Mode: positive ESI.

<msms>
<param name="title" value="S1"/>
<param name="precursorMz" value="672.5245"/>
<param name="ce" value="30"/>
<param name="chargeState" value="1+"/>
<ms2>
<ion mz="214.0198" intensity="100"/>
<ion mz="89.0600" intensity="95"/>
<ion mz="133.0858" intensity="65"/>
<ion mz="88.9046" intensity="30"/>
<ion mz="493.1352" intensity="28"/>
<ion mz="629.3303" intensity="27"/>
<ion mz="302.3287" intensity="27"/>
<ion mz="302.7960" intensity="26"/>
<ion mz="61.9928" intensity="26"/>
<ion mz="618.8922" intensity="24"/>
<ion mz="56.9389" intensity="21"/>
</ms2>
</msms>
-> Ion formula probably C34H74NO11+. tR 6.6 min.

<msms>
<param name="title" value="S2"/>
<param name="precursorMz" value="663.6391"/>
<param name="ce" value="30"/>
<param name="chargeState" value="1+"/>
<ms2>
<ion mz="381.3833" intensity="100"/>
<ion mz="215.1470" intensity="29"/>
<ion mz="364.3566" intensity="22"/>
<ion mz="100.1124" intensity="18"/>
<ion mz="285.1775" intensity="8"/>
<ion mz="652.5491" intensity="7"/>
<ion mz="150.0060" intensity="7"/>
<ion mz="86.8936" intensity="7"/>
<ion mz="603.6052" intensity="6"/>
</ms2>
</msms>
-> Ion formula probably C42H83N2O3+. tR 6.7 min.

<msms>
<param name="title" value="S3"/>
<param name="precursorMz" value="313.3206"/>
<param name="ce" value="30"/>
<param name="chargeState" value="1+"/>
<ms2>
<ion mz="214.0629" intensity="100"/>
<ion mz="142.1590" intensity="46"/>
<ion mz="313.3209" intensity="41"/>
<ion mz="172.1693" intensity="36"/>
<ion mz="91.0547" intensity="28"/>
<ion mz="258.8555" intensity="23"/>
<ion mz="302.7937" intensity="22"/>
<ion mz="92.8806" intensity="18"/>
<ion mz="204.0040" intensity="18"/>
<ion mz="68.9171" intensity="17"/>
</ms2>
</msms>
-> Ion formula probably C19H41N2O+. This spectrum alone may not be enough to confirm it. Some main peaks are unassigned, so the spectrum may be mixed. tR 6.7 min.

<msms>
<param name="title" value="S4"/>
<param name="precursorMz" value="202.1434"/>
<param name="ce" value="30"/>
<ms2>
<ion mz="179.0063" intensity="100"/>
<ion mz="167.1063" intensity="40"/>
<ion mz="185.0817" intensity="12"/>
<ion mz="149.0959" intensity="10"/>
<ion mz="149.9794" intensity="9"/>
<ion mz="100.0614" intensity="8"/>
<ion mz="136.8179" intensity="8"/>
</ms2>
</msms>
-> Ion formula probably C10H20NO3+. This spectrum alone may not be enough to confirm it. Some main peaks are unassigned, so the spectrum may be mixed. The spectrum may be mixed. tR 6.6 min.

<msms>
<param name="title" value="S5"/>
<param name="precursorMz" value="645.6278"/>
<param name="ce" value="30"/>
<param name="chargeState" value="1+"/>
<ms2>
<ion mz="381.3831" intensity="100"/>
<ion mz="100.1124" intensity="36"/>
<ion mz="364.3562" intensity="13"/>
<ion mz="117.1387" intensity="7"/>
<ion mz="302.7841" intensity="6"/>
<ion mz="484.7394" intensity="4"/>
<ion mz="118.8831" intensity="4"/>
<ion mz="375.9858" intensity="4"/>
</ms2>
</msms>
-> Ion formula C42H81N2O2+; adduct and structure open. tR 6.7 min.

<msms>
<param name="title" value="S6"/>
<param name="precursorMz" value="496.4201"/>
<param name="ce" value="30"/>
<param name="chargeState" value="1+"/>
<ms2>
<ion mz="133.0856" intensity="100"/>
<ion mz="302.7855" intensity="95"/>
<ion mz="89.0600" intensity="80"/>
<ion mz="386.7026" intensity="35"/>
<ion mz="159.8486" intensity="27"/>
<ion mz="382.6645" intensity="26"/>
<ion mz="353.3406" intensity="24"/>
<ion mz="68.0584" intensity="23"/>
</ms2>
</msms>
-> Ion formula probably C26H58NO7+. Some main peaks are unassigned, so the spectrum may be mixed. tR 6.6 min.

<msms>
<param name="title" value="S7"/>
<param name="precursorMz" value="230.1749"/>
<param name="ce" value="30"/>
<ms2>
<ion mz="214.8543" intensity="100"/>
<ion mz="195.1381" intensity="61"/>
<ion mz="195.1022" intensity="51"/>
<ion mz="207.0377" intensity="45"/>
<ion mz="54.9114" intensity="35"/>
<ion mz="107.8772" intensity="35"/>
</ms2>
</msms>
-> Ion formula probably C12H24NO3+. Some main peaks are unassigned, so the spectrum may be mixed. The spectrum may be mixed. tR 6.7 min.

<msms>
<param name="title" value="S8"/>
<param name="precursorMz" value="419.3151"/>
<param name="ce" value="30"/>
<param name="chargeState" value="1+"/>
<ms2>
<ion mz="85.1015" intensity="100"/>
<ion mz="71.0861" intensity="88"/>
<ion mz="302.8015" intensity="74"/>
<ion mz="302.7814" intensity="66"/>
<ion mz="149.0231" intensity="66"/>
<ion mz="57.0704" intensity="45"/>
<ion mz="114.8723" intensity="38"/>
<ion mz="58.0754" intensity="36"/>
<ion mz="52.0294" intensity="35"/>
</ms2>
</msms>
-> [M+H]+ of C26H42O4; a weak lead is Diisononyl phthalate, CC(C)CCCCCCOC(=O)c1ccccc1C(=O)OCCCCCCC(C)C or something close to it. Likely class: Benzene and substituted derivatives. tR 6.7 min.
Possible structures for C26H42O4 [M+H]+ (probability): Maxacalcitol, C=C1C(=CC=C2CCCC3(C)C2CCC3C(C)OCCC(C)(C)O)CC(O)CC1O (0.30); Octyl decyl phthalate, CCCCCCCCCCOC(=O)c1ccccc1C(=O)OCCCCCCCC (0.08); Diisononyl phthalate, CC(C)CCCCCCOC(=O)c1ccccc1C(=O)OCCCCCCC(C)C (0.08); Dinonyl phthalate, CCCCCCCCCOC(=O)c1ccccc1C(=O)OCCCCCCCCC (0.04); something else (0.50)

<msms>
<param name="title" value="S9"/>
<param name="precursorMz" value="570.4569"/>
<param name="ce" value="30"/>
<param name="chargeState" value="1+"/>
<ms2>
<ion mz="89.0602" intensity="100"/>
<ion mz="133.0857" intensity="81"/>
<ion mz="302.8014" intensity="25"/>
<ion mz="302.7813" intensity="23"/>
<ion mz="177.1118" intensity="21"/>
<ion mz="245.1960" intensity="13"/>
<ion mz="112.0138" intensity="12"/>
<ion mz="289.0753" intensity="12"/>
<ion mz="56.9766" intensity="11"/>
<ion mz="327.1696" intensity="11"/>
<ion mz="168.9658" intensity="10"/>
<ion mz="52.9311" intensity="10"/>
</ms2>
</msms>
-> Ion formula probably C29H64NO9+. This spectrum alone may not be enough to confirm it. tR 6.7 min.

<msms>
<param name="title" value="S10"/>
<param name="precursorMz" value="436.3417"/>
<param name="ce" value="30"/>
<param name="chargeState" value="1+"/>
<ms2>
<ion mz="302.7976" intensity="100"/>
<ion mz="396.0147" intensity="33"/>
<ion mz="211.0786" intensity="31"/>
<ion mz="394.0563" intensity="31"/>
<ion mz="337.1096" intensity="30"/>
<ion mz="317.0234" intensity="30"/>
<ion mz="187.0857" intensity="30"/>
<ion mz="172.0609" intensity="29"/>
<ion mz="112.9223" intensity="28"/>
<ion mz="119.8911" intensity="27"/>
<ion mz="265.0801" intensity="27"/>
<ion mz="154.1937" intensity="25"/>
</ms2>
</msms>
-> Ion formula C26H46NO4+; adduct and structure open. This ion alone may not settle the call. Some main peaks are unassigned, so the spectrum may be mixed. tR 6.7 min.

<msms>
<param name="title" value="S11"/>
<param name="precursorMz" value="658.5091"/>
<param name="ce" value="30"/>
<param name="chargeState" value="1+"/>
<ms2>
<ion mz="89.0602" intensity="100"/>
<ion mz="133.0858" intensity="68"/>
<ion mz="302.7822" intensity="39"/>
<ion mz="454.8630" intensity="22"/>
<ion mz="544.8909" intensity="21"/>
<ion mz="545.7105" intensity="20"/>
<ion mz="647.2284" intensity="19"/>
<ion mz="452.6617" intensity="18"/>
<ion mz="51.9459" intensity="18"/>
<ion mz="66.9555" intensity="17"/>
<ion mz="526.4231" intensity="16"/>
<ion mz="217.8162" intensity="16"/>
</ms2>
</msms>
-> Ion C33H72NO11+, likely [M+NH4]+ of C33H68O11; structure open. Some main peaks are unassigned, so the spectrum may be mixed. tR 6.7 min.

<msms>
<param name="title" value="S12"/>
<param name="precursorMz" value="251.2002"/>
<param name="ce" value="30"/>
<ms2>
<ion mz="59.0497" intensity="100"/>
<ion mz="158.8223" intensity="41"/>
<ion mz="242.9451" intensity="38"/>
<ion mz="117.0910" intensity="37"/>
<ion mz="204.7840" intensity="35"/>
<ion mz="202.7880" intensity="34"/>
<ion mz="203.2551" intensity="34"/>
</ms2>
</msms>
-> Ion formula probably C16H27O2+. Some main peaks are unassigned, so the spectrum may be mixed. The spectrum may be mixed. tR 6.7 min.

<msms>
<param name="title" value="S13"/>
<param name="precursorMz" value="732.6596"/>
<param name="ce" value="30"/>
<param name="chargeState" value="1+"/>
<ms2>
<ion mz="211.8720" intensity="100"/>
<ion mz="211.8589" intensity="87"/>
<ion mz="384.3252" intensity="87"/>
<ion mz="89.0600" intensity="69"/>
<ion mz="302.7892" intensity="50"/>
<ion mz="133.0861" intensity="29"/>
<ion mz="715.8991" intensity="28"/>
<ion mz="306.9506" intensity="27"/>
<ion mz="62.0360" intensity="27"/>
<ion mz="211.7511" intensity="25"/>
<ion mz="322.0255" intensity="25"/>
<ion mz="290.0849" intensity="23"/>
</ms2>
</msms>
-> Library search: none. No confident formula. tR 6.6 min.

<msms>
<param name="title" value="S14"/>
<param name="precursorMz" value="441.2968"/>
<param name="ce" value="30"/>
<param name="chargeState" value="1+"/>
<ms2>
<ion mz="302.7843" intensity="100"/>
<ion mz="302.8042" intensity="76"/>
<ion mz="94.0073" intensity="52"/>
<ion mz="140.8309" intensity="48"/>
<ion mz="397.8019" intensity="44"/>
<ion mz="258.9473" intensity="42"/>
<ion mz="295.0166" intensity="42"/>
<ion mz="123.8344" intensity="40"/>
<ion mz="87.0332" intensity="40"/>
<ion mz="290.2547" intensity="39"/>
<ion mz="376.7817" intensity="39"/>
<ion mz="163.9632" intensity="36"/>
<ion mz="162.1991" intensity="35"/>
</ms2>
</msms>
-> Ion formula C26H42NaO4+; adduct and structure open. This ion alone may not settle the call. Some main peaks are unassigned, so the spectrum may be mixed. tR 6.6 min.

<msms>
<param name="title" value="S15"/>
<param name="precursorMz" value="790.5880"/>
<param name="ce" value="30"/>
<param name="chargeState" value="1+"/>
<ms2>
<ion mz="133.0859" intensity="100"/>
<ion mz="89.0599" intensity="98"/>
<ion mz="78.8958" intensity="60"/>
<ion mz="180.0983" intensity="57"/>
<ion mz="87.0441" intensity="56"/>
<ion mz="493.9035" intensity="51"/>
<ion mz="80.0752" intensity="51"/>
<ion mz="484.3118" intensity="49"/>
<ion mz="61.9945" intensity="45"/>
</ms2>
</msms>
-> Ion formula probably C39H84NO14+. This spectrum alone may not be enough to confirm it. tR 6.6 min.

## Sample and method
MS platform: Thermo Q Exactive HF-X Orbitrap
Run details: method: data-dependent MS2, positive mode; run type: pooled QC; chromatography: Reversed phase; Thermo Accucore C30 (150 x 2.1mm,2.6um); material: Hep3B Cells
Project: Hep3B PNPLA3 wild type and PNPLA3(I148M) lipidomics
